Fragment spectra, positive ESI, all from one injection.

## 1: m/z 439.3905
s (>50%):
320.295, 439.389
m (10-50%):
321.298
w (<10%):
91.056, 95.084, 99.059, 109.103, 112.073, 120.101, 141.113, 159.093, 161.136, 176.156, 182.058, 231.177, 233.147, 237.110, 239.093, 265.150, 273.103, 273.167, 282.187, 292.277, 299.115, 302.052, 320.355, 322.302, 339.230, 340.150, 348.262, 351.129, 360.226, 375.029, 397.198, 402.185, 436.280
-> Tentatively CCCCCC=CCC=CCCCCCCCC(=O)NCCC[N+](C)(C)CC(O)CO or a related isomer (C26H51N2O3, [M]+). Class: Fatty Acyls. This scan alone may not settle the call. Confidence 0.64. tR 319 s.
Peak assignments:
m/z 95.084 C7H11+
m/z 120.101 C5H14NO2+
m/z 320.295 C21H38NO+
m/z 439.389 C26H51N2O3+ (precursor)
Candidates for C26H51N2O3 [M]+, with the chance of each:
CCCCCC=CCC=CCCCCCCCC(=O)NCCC[N+](C)(C)CC(O)CO 0.64
none of these 0.36

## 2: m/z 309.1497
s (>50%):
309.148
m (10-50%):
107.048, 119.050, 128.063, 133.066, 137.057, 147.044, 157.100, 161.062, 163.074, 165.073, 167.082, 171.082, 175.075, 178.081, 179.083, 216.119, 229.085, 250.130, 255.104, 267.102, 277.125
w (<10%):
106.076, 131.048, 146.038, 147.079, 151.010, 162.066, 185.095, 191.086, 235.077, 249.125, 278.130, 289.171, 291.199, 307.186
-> Ion formula probably C20H21O3+. tR 286 s.

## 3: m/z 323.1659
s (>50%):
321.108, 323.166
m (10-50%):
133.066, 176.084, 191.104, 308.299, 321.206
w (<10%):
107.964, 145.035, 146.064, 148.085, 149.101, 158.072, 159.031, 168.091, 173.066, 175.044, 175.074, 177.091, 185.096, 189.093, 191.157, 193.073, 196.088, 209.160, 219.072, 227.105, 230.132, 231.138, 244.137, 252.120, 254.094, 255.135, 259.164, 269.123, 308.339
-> Ion formula probably C21H23O3+. This scan alone may not settle the call. tR 315 s.

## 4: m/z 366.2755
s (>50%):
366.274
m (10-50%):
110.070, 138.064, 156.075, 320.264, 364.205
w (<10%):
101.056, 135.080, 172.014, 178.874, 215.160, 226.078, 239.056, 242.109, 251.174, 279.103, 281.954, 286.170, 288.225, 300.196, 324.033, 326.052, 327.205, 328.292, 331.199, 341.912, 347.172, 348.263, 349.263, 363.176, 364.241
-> Tentatively C14:0 N-Acyl Histidine, CCCCCCCCCCCCCC(=O)NC(Cc1cnc[nH]1)C(=O)O or a related isomer (C20H35N3O3, [M+H]+). tR 292 s.

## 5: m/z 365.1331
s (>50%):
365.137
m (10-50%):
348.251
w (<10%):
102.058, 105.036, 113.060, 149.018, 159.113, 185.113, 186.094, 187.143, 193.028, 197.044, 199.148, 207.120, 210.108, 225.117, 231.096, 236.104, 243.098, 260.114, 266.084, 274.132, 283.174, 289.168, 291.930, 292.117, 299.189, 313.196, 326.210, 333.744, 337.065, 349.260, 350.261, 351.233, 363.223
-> Ion formula probably C20H22NaO5+. This ion alone may not settle the call. tR 295 s.

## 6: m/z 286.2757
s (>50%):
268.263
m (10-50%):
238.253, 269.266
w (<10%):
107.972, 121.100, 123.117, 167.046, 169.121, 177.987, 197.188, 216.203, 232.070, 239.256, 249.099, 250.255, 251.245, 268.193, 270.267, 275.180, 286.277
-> Ion formula probably C17H36NO2+. This scan alone may not settle the call. Confidence 0.86. tR 305 s.
Peak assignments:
m/z 123.117 C9H15+
m/z 197.188 C13H25O+ loss of C4H11NO
m/z 238.253 C16H32N+ loss of CH4O2
m/z 268.263 C17H34NO+ loss of H2O

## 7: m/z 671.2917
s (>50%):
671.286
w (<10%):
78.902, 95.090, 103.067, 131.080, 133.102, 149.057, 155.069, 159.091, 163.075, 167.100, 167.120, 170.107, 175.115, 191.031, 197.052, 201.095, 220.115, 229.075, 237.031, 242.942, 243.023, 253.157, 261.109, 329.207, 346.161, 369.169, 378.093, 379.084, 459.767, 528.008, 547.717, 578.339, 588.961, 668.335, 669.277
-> Ion formula probably C30H48NaO15+. This ion alone may not settle the call. tR 288 s.

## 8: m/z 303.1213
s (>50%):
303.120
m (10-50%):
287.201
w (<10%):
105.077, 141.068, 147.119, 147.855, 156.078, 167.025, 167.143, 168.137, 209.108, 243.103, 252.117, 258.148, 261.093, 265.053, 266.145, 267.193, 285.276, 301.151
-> Ion formula probably C15H20NaO5+. This ion alone may not settle the call. tR 299 s.

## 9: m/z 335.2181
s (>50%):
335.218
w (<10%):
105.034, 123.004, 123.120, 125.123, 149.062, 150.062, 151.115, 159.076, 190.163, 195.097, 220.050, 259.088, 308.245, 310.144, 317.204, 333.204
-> Ion formula probably C20H31O4+. This scan alone may not settle the call. tR 313 s.

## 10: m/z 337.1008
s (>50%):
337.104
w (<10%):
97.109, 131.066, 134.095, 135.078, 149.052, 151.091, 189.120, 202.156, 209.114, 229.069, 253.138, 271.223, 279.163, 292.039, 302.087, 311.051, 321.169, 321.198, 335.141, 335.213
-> Ion formula probably C18H18NaO5+. This ion alone may not settle the call. tR 296 s.

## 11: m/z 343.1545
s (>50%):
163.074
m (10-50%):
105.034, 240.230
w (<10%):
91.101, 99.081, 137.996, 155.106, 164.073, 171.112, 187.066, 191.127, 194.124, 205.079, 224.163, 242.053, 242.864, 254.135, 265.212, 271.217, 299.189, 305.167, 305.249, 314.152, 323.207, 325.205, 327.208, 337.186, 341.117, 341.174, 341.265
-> [M+H]+ of C20H22O5; best candidate, uncertain: Di(propylene glycol) dibenzoate, CC(COCC(C)OC(=O)c1ccccc1)OC(=O)c1ccccc1. Confidence 0.54. tR 294 s.
Peak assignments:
m/z 99.081 C6H11O+
m/z 105.034 C7H5O+
m/z 155.106 C9H15O2+
m/z 163.074 C10H11O2+
Candidates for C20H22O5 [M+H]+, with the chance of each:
Di(propylene glycol) dibenzoate, CC(COCC(C)OC(=O)c1ccccc1)OC(=O)c1ccccc1 0.54
2-(2-benzoyloxypropoxy)propyl benzoate, CC(COC(=O)c1ccccc1)OCC(C)OC(=O)c1ccccc1 0.08
3-(3-benzoyloxypropoxy)propyl benzoate, O=C(OCCCOCCCOC(=O)c1ccccc1)c1ccccc1 0.07
none of these 0.31

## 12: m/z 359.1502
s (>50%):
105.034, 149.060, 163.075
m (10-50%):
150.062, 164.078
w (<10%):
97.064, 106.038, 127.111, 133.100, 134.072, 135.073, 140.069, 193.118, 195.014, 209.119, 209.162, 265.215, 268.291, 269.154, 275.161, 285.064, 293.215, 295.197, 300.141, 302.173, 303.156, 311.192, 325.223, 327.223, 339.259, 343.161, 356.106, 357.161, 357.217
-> Likely Triethylene glycol dibenzoate, O=C(OCCOCCOCCOC(=O)c1ccccc1)c1ccccc1 or a close isomer (C20H22O6, [M+H]+). Class: Benzene and substituted derivatives. Confidence 0.82. tR 325 s.
Peak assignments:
m/z 105.034 C7H5O+
m/z 133.100 C10H13+
m/z 149.060 C9H9O2+
m/z 163.075 C10H11O2+
m/z 275.161 C17H23O3+ loss of C3O3
m/z 303.156 C18H23O4+ loss of C2O2
Candidates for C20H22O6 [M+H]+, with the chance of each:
Triethylene glycol dibenzoate, O=C(OCCOCCOCCOC(=O)c1ccccc1)c1ccccc1 0.23
none of these 0.77

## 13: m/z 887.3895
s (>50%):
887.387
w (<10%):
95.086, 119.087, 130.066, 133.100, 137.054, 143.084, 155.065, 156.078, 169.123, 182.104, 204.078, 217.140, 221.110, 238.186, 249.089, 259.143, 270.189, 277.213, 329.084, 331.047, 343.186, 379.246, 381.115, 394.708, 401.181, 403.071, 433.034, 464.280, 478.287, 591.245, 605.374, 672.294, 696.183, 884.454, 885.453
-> Likely formula C40H64O20 ([M+Na]+, ion C40H64NaO20+). This ion alone may not settle the call. Confidence 0.85. tR 317 s.
Peak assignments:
m/z 95.086 C7H11+
m/z 133.100 C10H13+
m/z 169.123 C10H17O2+
m/z 887.387 C40H64NaO20+ (precursor)

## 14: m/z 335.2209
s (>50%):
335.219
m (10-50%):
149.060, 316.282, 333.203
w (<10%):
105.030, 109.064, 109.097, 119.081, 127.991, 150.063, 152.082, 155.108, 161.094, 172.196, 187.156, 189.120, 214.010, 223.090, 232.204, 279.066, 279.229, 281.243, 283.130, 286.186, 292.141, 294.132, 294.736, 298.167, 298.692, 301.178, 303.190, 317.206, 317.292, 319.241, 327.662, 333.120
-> Ion formula probably C20H31O4+. This scan alone may not settle the call. tR 289 s.

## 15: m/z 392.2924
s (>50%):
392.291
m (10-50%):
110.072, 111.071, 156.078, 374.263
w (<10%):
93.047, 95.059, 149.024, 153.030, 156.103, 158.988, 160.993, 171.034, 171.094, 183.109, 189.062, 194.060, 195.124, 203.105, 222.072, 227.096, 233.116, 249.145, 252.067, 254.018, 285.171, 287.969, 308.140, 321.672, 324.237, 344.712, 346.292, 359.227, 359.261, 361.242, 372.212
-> Likely formula C22H37N3O3 ([M+H]+, ion C22H38N3O3+). tR 307 s.

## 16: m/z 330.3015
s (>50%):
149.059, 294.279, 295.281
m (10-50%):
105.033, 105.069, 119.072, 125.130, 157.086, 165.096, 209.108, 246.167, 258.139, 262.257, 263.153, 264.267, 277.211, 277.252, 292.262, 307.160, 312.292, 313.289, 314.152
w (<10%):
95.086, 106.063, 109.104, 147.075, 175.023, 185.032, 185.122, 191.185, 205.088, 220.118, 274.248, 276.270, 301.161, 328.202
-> Ion formula probably C19H40NO3+. tR 294 s.

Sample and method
Source: Homo sapiens
Instrument: maXis
Preparation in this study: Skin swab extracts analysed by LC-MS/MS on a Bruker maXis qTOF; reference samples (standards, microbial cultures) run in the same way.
Material: skin swab
Data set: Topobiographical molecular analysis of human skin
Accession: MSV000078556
